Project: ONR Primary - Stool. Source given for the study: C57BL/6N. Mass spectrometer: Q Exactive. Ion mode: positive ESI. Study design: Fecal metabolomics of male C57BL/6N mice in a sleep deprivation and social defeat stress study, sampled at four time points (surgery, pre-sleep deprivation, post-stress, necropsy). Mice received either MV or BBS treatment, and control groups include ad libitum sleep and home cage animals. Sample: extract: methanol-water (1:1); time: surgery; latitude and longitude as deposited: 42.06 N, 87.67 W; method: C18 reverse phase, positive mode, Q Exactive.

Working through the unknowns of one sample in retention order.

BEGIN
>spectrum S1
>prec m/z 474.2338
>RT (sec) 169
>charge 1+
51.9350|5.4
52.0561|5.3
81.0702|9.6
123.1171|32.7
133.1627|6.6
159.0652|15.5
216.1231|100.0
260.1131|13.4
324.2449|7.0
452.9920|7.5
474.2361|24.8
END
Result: Ion formula probably C22H36NO10+.
Peak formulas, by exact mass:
m/z 81.0702 C6H9+
m/z 123.1171 C9H15+
m/z 159.0652 C7H11O4+
m/z 216.1231 C10H18NO4+
m/z 260.1131 C11H18NO6+
m/z 474.2361 C22H36NO10+ (precursor)

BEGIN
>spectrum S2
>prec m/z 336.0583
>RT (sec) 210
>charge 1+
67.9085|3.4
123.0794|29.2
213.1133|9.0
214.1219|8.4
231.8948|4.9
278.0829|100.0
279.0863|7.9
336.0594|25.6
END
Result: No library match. No formula scored well.

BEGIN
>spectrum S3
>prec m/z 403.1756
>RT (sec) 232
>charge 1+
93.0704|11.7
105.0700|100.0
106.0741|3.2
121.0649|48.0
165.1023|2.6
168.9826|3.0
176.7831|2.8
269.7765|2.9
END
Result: C22H27O7+; most likely C22H26O7 as [M+H]+. No structure assigned.
Structure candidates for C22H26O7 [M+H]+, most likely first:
Cc1ccc(C2OC3COC(c4ccc(CO)cc4)OC3C(C(O)CO)O2)cc1 (in silico) 15%
not listed 85%
Peak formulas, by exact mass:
m/z 93.0704 C7H9+
m/z 105.0700 C8H9+
m/z 121.0649 C8H9O+

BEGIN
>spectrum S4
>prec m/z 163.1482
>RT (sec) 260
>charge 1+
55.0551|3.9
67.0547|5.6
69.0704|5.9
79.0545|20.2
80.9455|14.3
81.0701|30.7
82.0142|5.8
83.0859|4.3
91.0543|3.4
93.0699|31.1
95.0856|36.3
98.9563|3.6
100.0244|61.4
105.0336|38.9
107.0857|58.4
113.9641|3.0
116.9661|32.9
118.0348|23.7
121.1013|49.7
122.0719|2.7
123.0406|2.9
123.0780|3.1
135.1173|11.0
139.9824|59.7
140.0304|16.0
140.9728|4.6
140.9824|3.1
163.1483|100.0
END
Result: Composition C12H19+; not identified further. May be an in-source fragment.

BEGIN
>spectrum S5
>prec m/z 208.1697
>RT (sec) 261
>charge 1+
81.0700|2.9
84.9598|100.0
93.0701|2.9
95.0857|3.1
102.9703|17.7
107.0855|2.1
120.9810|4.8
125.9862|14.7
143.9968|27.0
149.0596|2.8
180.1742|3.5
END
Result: Composition C13H22NO+; not identified further. This ion alone may not settle the call. Much of the strong signal is not assigned to this ion.

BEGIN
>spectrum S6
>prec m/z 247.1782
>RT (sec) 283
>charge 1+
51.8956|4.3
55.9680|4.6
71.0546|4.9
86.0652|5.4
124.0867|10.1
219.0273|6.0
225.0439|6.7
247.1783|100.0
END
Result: Ion formula probably C13H24N2NaO+. This ion alone may not settle the call.

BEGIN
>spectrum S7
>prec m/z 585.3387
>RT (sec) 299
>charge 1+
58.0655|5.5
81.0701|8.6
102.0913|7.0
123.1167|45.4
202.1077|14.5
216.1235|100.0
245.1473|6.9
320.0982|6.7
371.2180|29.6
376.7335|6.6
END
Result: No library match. Candidate ion formulas, none certain: C29H49N2O10+ (score 0.14, explains 88%).

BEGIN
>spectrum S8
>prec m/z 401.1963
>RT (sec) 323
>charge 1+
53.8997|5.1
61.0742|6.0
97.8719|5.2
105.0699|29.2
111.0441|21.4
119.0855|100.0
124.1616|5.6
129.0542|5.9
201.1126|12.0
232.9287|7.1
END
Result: C23H29O6+; most likely C23H28O6 as [M+H]+. No structure assigned.
Structure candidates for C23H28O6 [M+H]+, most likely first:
CCc1ccc(C2OC3COC(c4ccc(C)cc4)OC3C(C(O)CO)O2)cc1 17%
CCc1ccc(C2OCC3OC(c4ccc(C)cc4)OC(C(O)CO)C3O2)cc1 13%
Cc1ccc(C2OCC3OC(c4ccc(C)c(C)c4)OC(C(O)CO)C3O2)cc1 10%
Cc1ccc(C2OC3COC(c4ccc(C)c(C)c4)OC3C(C(O)CO)O2)cc1 6%
not listed 54%
Peak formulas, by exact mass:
m/z 105.0699 C8H9+
m/z 111.0441 C6H7O2+
m/z 119.0855 C9H11+
m/z 129.0542 C6H9O3+
m/z 201.1126 C10H17O4+

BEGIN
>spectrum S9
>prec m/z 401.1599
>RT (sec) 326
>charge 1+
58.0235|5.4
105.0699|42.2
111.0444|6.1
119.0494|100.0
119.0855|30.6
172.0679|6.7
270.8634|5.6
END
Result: C22H25O7+; most likely C22H24O7 as [M+H]+. No structure assigned. Likely class: Benzene and substituted derivatives.
Peak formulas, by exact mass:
m/z 105.0699 C8H9+
m/z 111.0444 C6H7O2+
m/z 119.0494 C8H7O+
m/z 119.0855 C9H11+

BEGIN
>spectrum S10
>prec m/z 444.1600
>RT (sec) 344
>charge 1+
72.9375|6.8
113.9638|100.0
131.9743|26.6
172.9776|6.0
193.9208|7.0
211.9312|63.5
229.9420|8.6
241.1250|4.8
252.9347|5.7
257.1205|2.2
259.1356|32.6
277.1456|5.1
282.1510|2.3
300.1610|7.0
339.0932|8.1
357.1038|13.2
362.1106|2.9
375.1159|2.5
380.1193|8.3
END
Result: Likely iron adduct ion: FeC18H34N3O4S+.

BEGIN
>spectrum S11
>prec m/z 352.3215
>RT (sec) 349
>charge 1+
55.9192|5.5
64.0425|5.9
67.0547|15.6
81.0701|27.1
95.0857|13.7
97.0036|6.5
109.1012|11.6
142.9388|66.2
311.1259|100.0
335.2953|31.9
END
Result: Composition C22H42NO2+; not identified further. This scan alone may not settle the call. Much of the strong signal is not assigned to this ion.

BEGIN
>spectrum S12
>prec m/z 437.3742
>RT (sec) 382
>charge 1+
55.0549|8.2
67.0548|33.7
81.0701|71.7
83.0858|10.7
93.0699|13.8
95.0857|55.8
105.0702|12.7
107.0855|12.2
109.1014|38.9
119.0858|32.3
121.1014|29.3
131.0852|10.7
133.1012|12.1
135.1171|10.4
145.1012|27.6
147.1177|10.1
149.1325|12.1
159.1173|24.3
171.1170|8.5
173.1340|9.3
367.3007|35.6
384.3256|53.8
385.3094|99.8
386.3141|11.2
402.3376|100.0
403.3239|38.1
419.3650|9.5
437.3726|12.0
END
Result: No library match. Candidate ion formulas, none certain: C26H49N2O3+ (score 0.86, explains 77%). The first would be C26H48N2O3 as [M+H]+. Assuming C26H49N2O3+: main product ions: 419.3650 C26H47N2O2+, 402.3376 C26H44NO2+, 384.3256 C26H42NO+, 171.1170 C13H15+, 159.1173 C12H15+, 149.1325 C11H17+, 147.1177 C11H15+, 145.1012 C11H13+, 135.1171 C10H15+, 133.1012 C10H13+, 131.0852 C10H11+, 121.1014 C9H13+, 119.0858 C9H11+, 109.1014 C8H13+, 107.0855 C8H11+, 105.0702 C8H9+, 95.0857 C7H11+, 93.0699 C7H9+, 83.0858 C6H11+, 81.0701 C6H9+, 67.0548 C5H7+, 55.0549 C4H7+. Mass differences fit H2O + NH3 to 402.3376.

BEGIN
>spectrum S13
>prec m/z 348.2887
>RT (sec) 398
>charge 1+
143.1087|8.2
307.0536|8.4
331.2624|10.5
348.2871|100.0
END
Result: Composition C22H38NO2+; not identified further.

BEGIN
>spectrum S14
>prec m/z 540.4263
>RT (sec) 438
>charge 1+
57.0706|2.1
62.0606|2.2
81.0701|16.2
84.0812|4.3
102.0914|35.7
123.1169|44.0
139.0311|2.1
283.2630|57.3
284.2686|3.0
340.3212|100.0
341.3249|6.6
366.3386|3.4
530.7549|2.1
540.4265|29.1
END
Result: C31H58NO6+; most likely C31H57NO6 as [M+H]+. No structure assigned. Likely class: Fatty Acyls.
Structure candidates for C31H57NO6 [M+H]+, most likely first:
CCCCCCCCCCCCCCCC(=O)OCCN1C(C)(C)CC(OC(=O)CCC(=O)O)CC1(C)C (in silico) 23%
not listed 77%
Peak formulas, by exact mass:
m/z 81.0701 C6H9+
m/z 84.0812 C5H10N+
m/z 102.0914 C5H12NO+
m/z 123.1169 C9H15+
m/z 283.2630 C18H35O2+
m/z 340.3212 C21H42NO2+
m/z 540.4265 C31H58NO6+ (precursor)

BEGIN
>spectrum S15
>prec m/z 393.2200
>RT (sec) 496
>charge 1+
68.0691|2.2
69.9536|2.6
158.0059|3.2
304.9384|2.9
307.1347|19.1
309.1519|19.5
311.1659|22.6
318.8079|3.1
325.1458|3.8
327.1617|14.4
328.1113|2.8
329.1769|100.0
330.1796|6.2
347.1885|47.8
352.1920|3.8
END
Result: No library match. Candidate ion formulas, none certain: C24H29N2O3+ (score 0.10, explains 75%).
